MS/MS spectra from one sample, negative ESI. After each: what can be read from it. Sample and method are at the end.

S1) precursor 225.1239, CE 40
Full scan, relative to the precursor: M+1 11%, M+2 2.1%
strong (>30%): 182.118 [C10H16NO2- (HNCO lost)] 225.124 [C11H17N2O3- (precursor)]
weak (<5%): 85.003 94.935
Assignment: C11H17N2O3-; most likely C11H18N2O3 as [M-H]-. No structure assigned. This scan alone may not settle the call. Confidence 0.90. Observed at 40 s.
Structure candidates for C11H18N2O3 [M-H]-, most likely first: pentobarbital, CCCC(C)C1(CC)C(=O)NC(=O)NC1=O: 0.24 | Amobarbital, CCC1(CCC(C)C)C(=O)N=C(O)NC1=O: 0.20 | 5-ethyl-5-pentan-3-yl-1,3-diazinane-2,4,6-trione, CCC(CC)C1(CC)C(=O)NC(=O)NC1=O: 0.04 | 5-ethyl-5-(2-methylbutyl)-1,3-diazinane-2,4,6-trione, CCC(C)CC1(CC)C(=O)NC(=O)NC1=O: 0.03 | other: 0.49

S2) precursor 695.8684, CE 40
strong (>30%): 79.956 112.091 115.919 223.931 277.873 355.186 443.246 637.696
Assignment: Likely inorganic or metal-containing ion. Confidence 0.65. Observed at 38 s.

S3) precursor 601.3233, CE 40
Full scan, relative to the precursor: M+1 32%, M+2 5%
strong (>30%): 125.096 187.097 [C9H15O4-] 431.229 [C21H35O9-] 601.324 [C30H49O12- (precursor)]
medium (5-30%): 97.064 123.080 261.134 [C12H21O6-]
weak (<5%): 57.033 243.125
Assignment: Ion formula C30H49O12-; adduct and structure open. Confidence 1.00. Observed at 38 s.

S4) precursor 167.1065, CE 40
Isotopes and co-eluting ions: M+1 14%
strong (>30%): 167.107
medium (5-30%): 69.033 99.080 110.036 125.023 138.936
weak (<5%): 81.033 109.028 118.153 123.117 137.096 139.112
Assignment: Neutral losses: CO to 139.112, CH2O to 137.096, CO2 to 123.117. No formula scored well. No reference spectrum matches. Observed at 38 s.

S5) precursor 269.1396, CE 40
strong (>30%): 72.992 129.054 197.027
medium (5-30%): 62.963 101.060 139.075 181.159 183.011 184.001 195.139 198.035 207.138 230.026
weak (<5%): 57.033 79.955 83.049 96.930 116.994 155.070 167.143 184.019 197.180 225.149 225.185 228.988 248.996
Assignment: Best ion formula, uncertain: C14H21O5-. The spectrum may be mixed. Observed at 41 s.

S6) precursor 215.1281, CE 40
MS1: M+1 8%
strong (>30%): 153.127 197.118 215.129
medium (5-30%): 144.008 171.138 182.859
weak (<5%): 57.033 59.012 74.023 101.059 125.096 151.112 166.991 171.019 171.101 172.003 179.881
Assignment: Neutral losses: H2O to 197.118, CO2 to 171.138. No formula scored well. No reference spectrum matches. Observed at 40 s.

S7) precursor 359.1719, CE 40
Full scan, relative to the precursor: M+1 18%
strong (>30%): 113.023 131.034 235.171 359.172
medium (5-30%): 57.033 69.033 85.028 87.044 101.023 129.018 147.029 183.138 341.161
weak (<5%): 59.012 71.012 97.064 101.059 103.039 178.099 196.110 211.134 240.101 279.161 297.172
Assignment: Best ion formula, uncertain: C17H27O8-. This ion alone may not settle the call. Observed at 37 s.

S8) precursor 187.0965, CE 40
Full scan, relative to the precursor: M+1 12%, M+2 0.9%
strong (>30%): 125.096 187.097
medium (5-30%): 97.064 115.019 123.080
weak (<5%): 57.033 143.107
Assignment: Likely inorganic or metal-containing ion. This scan alone may not settle the call. Confidence 0.78. Observed at 36 s.

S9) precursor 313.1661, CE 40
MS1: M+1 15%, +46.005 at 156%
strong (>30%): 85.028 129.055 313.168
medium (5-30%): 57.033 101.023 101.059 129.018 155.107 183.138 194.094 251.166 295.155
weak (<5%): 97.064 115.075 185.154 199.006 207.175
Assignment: C16H25O6-; most likely C16H26O6 as [M-H]-. No structure assigned. Observed at 39 s.

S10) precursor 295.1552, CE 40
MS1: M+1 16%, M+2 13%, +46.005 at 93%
strong (>30%): 183.138 [C11H19O2-] 194.094 [C11H14O3-•] 251.166 [C15H23O3- (CO2 lost)] 295.156 [C16H23O5- (precursor)]
medium (5-30%): 97.064 101.059 151.076 [C9H11O2-] 165.091 [C10H13O2-] 193.086 [C11H13O3-] 195.102 [C11H15O3-] 195.138 [C12H19O2-] 198.089 [C10H14O4-•] 209.027 210.035 223.043 237.059 242.026
weak (<5%): 59.012 79.956 95.013 96.959 109.028 137.023 137.096 147.055 179.071 181.086 [C10H13O3-] 183.105 195.012 207.175 223.134 223.169 224.052 251.076 265.091 277.145
Assignment: C16H23O5-; most likely C16H24O5 as [M-H]-. No structure assigned. Confidence 0.72. Observed at 40 s.

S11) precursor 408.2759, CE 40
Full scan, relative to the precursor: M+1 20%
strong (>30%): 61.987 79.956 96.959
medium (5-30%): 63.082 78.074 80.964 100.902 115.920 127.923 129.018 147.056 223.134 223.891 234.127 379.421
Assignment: Best ion formula, uncertain: C23H38NO5-. Some main peaks are unassigned, so the spectrum may be mixed. Observed at 39 s.

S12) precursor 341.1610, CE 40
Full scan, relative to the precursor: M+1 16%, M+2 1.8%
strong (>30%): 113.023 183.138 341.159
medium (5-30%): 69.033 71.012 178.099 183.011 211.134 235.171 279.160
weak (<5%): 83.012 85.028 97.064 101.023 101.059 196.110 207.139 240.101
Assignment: C17H25O7-; most likely C17H26O7 as [M-H]-. No structure assigned. Observed at 37 s.

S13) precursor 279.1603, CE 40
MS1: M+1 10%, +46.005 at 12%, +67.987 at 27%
strong (>30%): 207.139 [C13H19O2- (C3H4O2 lost)] 279.160 [C16H23O4- (precursor)]
medium (5-30%): 79.956 80.964 96.959 107.085 121.028 125.096 137.023 151.075 [C9H11O2-] 163.076 [C10H11O2-] 167.107 [C10H15O2-] 171.138 [C10H19O2-] 177.091 [C11H13O2-] 178.099 [C11H14O2-•] 193.086 [C11H13O3- (C5H10O lost)] 211.097 [C11H15O4- (C5H8 lost)] 235.171 [C15H23O2- (CO2 lost)]
weak (<5%): 69.033 81.069 97.064 99.080 101.060 136.939 137.096 153.018 166.063 179.107 [C11H15O2-] 207.172 209.082 [C11H13O4- (C5H10 lost)] 217.159 [C15H21O- (CH2O3 lost)] 221.081 [C12H13O4- (C4H10 lost)] 222.090 233.080 250.922 261.150 [C16H21O3- (H2O lost)]
Assignment: Best ion formula, uncertain: C16H23O4-. Confidence 0.88. Observed at 39 s.

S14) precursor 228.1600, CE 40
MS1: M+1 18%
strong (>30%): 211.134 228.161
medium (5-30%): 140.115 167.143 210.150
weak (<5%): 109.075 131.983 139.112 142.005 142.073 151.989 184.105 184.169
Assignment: Neutral losses: NH3 to 211.134, H2O to 210.150. No formula scored well. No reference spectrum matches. Observed at 39 s.

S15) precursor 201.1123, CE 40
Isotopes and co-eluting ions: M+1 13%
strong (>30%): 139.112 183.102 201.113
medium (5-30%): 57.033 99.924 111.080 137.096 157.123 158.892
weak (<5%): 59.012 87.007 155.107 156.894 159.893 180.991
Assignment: Neutral losses: H2O to 183.102, CO2 to 157.123. No formula scored well. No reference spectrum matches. Observed at 39 s.

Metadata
Sample origin: Mus musculus
Instrument: Thermo Q Exactive Plus Orbitrap
Sample metadata: genotype: Fgf21 floxed control (wild type); material: heart; method: negative ion mode, reversed phase C18; time: 8 weeks post-surgery; treatment: sham surgery (control); sample source: Heart
Data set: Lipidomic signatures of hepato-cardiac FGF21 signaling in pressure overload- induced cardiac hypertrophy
